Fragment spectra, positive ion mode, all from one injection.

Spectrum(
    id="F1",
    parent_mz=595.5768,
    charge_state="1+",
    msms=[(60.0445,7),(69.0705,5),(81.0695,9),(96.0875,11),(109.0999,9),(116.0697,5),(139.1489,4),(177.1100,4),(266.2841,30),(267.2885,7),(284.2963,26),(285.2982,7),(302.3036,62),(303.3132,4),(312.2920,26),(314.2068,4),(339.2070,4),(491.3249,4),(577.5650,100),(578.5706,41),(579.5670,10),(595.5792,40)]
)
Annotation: C37H75N2O3+; most likely C37H74N2O3 as [M+H]+. No structure assigned. Elutes at 7.5 min.
Chance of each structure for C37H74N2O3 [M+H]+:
- 1-(1,3-dihydroxyoctadecan-2-yl)-3-[(Z)-octadec-9-enyl]urea, CCCCCCCCC=CCCCCCCCCNC(=O)NC(CO)C(O)CCCCCCCCCCCCCCC (0.30)
- not listed (0.70)
Peak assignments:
- 60.0445: C2H6NO+
- 69.0705: C5H9+
- 81.0695: C6H9+
- 116.0697: C5H10NO2+
- 139.1489: C10H19+
- 266.2841: C18H36N+
- 302.3036: C18H40NO2+
- 577.5650: C37H73N2O2+ (H2O lost)
- 595.5792: C37H75N2O3+ (precursor)

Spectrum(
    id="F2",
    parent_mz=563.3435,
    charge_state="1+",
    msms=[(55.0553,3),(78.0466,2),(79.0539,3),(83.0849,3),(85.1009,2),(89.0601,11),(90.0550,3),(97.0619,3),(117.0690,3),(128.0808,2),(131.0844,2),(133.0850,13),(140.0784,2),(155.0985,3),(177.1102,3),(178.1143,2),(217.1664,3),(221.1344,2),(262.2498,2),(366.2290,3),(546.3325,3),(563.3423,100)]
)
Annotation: Small ions: 128.0808 C5H10N3O+, 117.0690 C9H9+, 90.0550 C3H8NO2+, 89.0601 C4H9O2+, 85.1009 C6H13+, 83.0849 C6H11+, 79.0539 C6H7+. No confident formula. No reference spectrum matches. Elutes at 7.3 min.

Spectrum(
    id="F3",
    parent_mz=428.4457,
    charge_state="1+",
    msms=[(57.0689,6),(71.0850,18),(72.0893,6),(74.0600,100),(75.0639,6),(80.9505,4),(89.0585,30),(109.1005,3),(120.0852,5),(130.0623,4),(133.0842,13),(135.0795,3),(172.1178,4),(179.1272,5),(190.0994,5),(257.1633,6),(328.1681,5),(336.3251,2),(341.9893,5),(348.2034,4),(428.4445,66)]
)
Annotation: C27H58NO2+; most likely C27H57NO2 as [M+H]+. No structure assigned. This scan alone may not settle the call. Elutes at 7.4 min.
Peak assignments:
- 57.0689: C4H9+
- 71.0850: C5H11+
- 74.0600: C3H8NO+
- 428.4445: C27H58NO2+ (precursor)

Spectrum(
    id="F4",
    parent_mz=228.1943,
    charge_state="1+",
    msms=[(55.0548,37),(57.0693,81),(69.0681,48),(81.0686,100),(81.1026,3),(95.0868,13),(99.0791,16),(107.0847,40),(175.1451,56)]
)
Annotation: The ion is C13H26NO2+. This scan alone may not settle the call. Elutes at 7.4 min.

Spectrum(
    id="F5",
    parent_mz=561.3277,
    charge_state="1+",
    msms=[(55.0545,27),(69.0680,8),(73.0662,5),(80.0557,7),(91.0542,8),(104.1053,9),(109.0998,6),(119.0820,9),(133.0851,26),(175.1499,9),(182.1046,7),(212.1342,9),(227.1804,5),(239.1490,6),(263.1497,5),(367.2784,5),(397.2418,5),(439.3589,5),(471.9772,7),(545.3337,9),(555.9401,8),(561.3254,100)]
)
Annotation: Small ions: 91.0542 C7H7+, 55.0545 C4H7+. No confident formula. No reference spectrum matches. Elutes at 6.9 min.

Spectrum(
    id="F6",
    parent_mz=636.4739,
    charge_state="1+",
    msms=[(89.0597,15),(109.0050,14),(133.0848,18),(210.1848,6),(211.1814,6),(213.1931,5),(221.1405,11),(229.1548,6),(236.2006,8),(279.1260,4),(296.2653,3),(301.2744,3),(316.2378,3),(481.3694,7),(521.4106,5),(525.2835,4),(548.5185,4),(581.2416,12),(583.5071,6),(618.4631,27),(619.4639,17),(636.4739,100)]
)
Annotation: Mass differences fit H2O to 618.4631. Small ions: 89.0597 C4H9O2+. No confident formula. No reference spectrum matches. Elutes at 6.8 min.

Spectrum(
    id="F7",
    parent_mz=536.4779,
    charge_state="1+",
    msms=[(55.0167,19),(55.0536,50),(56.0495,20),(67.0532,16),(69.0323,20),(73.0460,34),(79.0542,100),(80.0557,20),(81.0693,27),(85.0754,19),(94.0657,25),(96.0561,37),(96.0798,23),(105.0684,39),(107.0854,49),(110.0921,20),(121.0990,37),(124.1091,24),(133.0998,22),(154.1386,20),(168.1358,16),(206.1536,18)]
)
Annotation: Small ions: 107.0854 C8H11+, 94.0657 C6H8N+, 85.0754 C4H9N2+, 81.0693 C6H9+, 79.0542 C6H7+, 56.0495 C3H6N+, 55.0536 C4H7+. No confident formula. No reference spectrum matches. Elutes at 7.4 min.

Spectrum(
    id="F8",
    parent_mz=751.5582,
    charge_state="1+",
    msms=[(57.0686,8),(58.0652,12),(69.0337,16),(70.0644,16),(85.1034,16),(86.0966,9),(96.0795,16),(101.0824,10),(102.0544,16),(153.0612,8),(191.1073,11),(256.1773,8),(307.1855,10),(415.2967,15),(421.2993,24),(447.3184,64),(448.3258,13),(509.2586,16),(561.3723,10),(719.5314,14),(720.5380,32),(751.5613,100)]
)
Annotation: Mass differences fit CH4O to 719.5314. Small ions: 102.0544 C4H8NO2+, 86.0966 C5H12N+, 70.0644 C4H8N+, 69.0337 C4H5O+, 58.0652 C3H8N+. No confident formula. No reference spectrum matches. Elutes at 7.7 min.

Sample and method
Sample origin: Tunicata
Mass spectrometer: 6545 Q-TOF LC/MS
Preparation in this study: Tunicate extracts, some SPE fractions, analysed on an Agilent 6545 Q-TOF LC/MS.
Sample metadata: material: tunicate; method: Agilent 6545 Q-TOF LC/MS
Dataset: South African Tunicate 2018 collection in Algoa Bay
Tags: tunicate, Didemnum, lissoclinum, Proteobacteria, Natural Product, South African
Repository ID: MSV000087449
